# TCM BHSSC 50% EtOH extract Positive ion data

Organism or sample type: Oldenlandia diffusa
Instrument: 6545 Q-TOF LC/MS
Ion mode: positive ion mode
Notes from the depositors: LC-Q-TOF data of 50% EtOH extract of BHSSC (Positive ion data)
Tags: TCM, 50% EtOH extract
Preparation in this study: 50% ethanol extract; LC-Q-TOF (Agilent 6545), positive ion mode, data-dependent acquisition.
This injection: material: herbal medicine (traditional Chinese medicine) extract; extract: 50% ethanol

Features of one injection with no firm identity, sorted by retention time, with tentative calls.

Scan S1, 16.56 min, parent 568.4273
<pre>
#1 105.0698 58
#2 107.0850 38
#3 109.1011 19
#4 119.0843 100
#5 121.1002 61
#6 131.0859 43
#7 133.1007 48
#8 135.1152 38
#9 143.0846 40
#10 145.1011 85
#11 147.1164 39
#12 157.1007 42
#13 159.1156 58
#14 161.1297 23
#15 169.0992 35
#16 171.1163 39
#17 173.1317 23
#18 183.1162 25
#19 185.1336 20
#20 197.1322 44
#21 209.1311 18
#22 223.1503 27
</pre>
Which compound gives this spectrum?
Small ions: 173.1317 C13H17+, 171.1163 C13H15+, 159.1156 C12H15+, 157.1007 C12H13+, 147.1164 C11H15+, 145.1011 C11H13+, 143.0846 C11H11+, 131.0859 C10H11+, 119.0843 C9H11+, 109.1011 C8H13+, 107.0850 C8H11+, 105.0698 C8H9+. No confident formula. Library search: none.

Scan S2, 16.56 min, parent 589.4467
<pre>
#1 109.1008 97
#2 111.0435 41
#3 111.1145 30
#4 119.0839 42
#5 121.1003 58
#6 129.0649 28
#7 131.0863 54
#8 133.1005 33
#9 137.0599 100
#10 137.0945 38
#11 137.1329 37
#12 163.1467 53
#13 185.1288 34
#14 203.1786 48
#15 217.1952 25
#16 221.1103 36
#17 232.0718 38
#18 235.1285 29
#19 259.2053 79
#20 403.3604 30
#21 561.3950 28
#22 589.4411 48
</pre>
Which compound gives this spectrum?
Ion formula probably C36H61O6+. Estimated probability 0.84.
Fragment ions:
- 109.1008 C8H13+
- 111.0435 C6H7O2+
- 137.0599 C8H9O2+
- 137.1329 C10H17+
- 163.1467 C12H19+
- 203.1786 C15H23+
- 217.1952 C16H25+
- 232.0718 C13H12O4+•
- 259.2053 C18H27O+
- 589.4411 C36H61O6+ precursor

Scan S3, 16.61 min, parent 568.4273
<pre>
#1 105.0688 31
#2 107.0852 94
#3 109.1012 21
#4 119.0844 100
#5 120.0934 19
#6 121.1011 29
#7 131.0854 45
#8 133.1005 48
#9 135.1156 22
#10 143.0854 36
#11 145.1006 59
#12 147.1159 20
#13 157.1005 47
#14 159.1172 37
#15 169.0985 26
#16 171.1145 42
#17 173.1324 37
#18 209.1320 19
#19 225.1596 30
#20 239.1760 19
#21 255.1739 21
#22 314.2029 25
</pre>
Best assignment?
Small ions: 173.1324 C13H17+, 159.1172 C12H15+, 157.1005 C12H13+, 147.1159 C11H15+, 145.1006 C11H13+, 143.0854 C11H11+, 135.1156 C10H15+, 131.0854 C10H11+, 119.0844 C9H11+, 109.1012 C8H13+, 107.0852 C8H11+, 105.0688 C8H9+. No confident formula. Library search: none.

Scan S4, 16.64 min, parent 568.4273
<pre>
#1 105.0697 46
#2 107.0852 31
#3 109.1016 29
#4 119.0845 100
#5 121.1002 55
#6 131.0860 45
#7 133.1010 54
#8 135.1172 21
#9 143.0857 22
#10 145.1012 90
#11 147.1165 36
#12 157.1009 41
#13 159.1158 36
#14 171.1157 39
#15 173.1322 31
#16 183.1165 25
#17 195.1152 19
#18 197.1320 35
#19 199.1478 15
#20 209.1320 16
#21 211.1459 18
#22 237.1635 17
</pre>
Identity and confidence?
Small ions: 173.1322 C13H17+, 171.1157 C13H15+, 159.1158 C12H15+, 157.1009 C12H13+, 147.1165 C11H15+, 145.1012 C11H13+, 143.0857 C11H11+, 135.1172 C10H15+, 131.0860 C10H11+, 119.0845 C9H11+, 109.1016 C8H13+, 107.0852 C8H11+, 105.0697 C8H9+. Candidate ion formulas, none certain: C38H54N3O+ (score 0.12, explains 97%). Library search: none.

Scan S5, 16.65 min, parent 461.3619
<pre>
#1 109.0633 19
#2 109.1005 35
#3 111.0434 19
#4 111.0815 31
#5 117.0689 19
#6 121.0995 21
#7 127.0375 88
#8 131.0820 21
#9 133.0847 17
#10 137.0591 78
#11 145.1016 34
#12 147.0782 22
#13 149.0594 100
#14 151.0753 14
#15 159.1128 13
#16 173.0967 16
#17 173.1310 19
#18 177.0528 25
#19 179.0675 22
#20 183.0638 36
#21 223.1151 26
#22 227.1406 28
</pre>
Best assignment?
Ion formula probably C29H49O4+. Estimated probability 0.87.
Chance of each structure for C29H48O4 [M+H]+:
- Lexacalcitol, C=C1C(=CC=C2CCCC3(C)C2CCC3C(C)OCCCC(O)(CC)CC)CC(O)CC1O 24%
- none of these 76%
Fragment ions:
- 109.1005 C8H13+
- 111.0434 C6H7O2+
- 117.0689 C9H9+
- 137.0591 C8H9O2+
- 145.1016 C11H13+
- 149.0594 C9H9O2+
- 151.0753 C9H11O2+
- 173.1310 C13H17+
- 183.0638 C9H11O4+

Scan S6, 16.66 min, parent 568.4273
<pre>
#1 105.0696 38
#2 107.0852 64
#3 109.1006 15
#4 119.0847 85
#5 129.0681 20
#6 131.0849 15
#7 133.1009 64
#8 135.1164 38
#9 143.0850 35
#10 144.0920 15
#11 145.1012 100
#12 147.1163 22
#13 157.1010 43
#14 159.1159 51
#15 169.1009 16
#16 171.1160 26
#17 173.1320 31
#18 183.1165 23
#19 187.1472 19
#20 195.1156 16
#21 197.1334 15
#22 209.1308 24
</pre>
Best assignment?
Small ions: 173.1320 C13H17+, 171.1160 C13H15+, 169.1009 C13H13+, 159.1159 C12H15+, 157.1010 C12H13+, 147.1163 C11H15+, 145.1012 C11H13+, 143.0850 C11H11+, 135.1164 C10H15+, 131.0849 C10H11+, 119.0847 C9H11+, 109.1006 C8H13+, 107.0852 C8H11+, 105.0696 C8H9+. Candidate ion formulas, none certain: C38H54N3O+ (score 0.09, explains 93%). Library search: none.

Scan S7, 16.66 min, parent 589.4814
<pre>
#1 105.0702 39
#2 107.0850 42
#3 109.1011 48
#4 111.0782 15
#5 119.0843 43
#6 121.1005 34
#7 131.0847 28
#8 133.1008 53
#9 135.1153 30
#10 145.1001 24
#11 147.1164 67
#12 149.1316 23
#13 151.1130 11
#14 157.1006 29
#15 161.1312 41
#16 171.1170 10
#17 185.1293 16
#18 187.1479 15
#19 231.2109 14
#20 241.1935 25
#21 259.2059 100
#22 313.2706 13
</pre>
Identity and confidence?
Likely formula C37H64O5 ([M+H]+, ion C37H65O5+). Likely class: Glycerolipids. Estimated probability 0.84.
Fragment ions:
- 105.0702 C8H9+
- 107.0850 C8H11+
- 109.1011 C8H13+
- 119.0843 C9H11+
- 131.0847 C10H11+
- 145.1001 C11H13+
- 147.1164 C11H15+
- 149.1316 C11H17+
- 157.1006 C12H13+
- 161.1312 C12H17+
- 171.1170 C13H15+
- 187.1479 C14H19+
- 231.2109 C17H27+
- 241.1935 C18H25+
- 259.2059 C18H27O+

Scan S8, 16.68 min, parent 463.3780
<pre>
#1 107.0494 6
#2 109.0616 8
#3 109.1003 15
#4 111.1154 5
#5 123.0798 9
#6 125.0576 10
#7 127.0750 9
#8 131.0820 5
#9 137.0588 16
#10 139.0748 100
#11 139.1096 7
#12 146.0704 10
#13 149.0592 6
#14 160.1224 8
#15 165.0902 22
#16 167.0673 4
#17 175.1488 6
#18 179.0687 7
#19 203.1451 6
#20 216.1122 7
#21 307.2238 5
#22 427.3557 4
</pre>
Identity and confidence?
Likely formula C29H50O4 ([M+H]+, ion C29H51O4+). Estimated probability 0.83.
Chance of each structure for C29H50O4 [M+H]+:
- Alpha-Tocospiro A, CC(=O)C1(O)C(C)=C(C)C(=O)C12CCC(C)(CCCC(C)CCCC(C)CCCC(C)C)O2 10%
- CC1=C2CCC(C)(CCCC(C)CCCC(C)CCCC(C)C)OC23OC3(C)C(C)(O)C1=O 6%
- none of these 84%
Fragment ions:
- 107.0494 C7H7O+
- 109.1003 C8H13+
- 123.0798 C8H11O+
- 127.0750 C7H11O2+
- 137.0588 C8H9O2+
- 139.0748 C8H11O2+
- 149.0592 C9H9O2+
- 165.0902 C10H13O2+
- 179.0687 C10H11O3+
- 307.2238 C19H31O3+
- 427.3557 C29H47O2+

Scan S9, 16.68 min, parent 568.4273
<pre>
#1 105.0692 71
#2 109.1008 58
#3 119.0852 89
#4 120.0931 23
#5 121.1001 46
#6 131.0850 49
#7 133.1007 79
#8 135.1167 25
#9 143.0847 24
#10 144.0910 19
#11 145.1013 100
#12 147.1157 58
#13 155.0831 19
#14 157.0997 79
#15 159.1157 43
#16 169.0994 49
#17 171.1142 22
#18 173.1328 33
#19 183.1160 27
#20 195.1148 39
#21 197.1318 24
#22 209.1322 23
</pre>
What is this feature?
Small ions: 173.1328 C13H17+, 159.1157 C12H15+, 157.0997 C12H13+, 147.1157 C11H15+, 145.1013 C11H13+, 143.0847 C11H11+, 135.1167 C10H15+, 131.0850 C10H11+, 119.0852 C9H11+, 109.1008 C8H13+, 105.0692 C8H9+. No confident formula. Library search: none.

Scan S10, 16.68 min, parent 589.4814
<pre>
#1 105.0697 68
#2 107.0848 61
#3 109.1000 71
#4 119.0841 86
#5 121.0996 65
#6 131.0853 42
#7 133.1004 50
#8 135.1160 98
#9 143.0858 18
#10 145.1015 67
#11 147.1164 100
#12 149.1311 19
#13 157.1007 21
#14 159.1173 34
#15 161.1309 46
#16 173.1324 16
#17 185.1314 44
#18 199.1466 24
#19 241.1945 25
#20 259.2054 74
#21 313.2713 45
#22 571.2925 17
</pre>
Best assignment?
Ion formula probably C37H65O5+. A better scan would help confirm this. Estimated probability 0.78.
Fragment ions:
- 105.0697 C8H9+
- 107.0848 C8H11+
- 109.1000 C8H13+
- 131.0853 C10H11+
- 135.1160 C10H15+
- 143.0858 C11H11+
- 145.1015 C11H13+
- 147.1164 C11H15+
- 149.1311 C11H17+
- 157.1007 C12H13+
- 159.1173 C12H15+
- 173.1324 C13H17+
- 185.1314 C14H17+
- 199.1466 C15H19+
- 241.1945 C18H25+
- 259.2054 C18H27O+
- 313.2713 C19H37O3+

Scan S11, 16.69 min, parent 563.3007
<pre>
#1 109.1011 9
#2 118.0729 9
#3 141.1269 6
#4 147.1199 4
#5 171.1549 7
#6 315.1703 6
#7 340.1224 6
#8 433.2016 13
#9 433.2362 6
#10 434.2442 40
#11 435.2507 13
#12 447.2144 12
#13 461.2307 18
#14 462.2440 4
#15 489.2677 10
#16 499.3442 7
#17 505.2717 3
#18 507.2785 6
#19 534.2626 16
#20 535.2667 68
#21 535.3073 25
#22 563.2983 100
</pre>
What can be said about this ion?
Precursor loses C2H4 to 535.2667. Small ions: 109.1011 C8H13+. No confident formula. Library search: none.

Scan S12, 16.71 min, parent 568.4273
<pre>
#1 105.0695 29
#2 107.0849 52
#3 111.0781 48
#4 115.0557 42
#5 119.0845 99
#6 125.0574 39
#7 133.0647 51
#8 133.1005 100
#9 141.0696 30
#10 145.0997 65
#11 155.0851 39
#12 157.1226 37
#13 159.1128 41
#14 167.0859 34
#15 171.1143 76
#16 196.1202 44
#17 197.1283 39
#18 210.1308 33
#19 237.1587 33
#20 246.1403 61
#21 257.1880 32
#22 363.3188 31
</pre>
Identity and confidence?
Small ions: 167.0859 C13H11+, 157.1226 C9H17O2+, 155.0851 C12H11+, 141.0696 C11H9+, 119.0845 C9H11+, 107.0849 C8H11+, 105.0695 C8H9+. No confident formula. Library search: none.

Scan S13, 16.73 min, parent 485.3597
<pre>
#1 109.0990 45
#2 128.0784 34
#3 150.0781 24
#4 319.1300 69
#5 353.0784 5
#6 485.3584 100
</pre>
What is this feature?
Ion formula C29H50NaO4+; adduct and structure open. This ion alone may not settle the call.

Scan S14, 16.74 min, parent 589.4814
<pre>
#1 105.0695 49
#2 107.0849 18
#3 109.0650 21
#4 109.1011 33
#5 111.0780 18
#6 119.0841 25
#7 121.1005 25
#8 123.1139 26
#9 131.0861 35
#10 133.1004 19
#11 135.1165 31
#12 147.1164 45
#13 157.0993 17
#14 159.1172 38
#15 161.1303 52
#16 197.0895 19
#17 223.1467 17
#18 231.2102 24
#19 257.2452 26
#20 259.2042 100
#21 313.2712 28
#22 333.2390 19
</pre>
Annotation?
Ion formula probably C37H65O5+. Estimated probability 0.80.
Fragment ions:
- 105.0695 C8H9+
- 107.0849 C8H11+
- 109.0650 C7H9O+
- 109.1011 C8H13+
- 119.0841 C9H11+
- 135.1165 C10H15+
- 147.1164 C11H15+
- 159.1172 C12H15+
- 223.1467 C17H19+
- 231.2102 C17H27+
- 257.2452 C16H33O2+
- 259.2042 C18H27O+
- 313.2712 C19H37O3+

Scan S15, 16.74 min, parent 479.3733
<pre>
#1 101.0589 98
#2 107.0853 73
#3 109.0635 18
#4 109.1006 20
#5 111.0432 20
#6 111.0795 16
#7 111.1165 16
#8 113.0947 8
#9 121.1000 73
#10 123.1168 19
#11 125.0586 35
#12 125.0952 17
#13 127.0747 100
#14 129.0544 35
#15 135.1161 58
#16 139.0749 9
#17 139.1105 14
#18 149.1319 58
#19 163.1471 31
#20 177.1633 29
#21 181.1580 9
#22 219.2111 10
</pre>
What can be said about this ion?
Ion formula probably C29H51O5+. A better scan would help confirm this. Estimated probability 0.76.
Fragment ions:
- 101.0589 C5H9O2+
- 107.0853 C8H11+
- 109.0635 C7H9O+
- 109.1006 C8H13+
- 111.0432 C6H7O2+
- 111.0795 C7H11O+
- 111.1165 C8H15+
- 123.1168 C9H15+
- 125.0586 C7H9O2+
- 125.0952 C8H13O+
- 127.0747 C7H11O2+
- 129.0544 C6H9O3+
- 135.1161 C10H15+
- 139.0749 C8H11O2+
- 139.1105 C9H15O+
- 149.1319 C11H17+
- 163.1471 C12H19+
- 177.1633 C13H21+
- 181.1580 C12H21O+
- 219.2111 C16H27+
